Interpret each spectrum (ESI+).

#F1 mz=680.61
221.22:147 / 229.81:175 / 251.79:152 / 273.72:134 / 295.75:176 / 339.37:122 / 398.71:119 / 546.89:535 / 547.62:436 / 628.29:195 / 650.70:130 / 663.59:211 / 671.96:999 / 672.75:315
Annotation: Likely inorganic or metal-containing ion. Confidence 0.65. RT 3070 s.

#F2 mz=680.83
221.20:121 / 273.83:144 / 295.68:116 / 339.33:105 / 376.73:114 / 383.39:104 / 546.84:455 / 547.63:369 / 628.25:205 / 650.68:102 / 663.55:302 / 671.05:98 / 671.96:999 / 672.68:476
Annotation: Likely inorganic or metal-containing ion. Confidence 0.65. RT 3077 s.

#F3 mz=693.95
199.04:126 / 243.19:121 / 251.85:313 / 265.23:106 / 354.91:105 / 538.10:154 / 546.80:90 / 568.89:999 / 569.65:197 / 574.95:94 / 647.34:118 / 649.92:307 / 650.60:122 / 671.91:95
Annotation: Likely inorganic or metal-containing ion. Confidence 0.65. RT 3153 s.

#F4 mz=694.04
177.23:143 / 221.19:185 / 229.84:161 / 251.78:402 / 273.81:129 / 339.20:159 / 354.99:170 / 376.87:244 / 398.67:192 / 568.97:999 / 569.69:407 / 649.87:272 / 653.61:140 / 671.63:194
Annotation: Likely inorganic or metal-containing ion. Confidence 0.65. RT 3186 s.

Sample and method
Sample origin: Natrarchaeobius haloalkaliphilus
MS platform: LTQ XL
Study design: Intact polar lipids of halo(alkali)philic archaea from hypersaline lakes were profiled, one run per strain. The design is a survey of lipid composition across species, with no experimental treatment.
Run details: material: archaeal biomass lipid extract; setting: hypersaline lake isolate
Title: Lipidome of archaea From Hypersaline Lakes2
Accession: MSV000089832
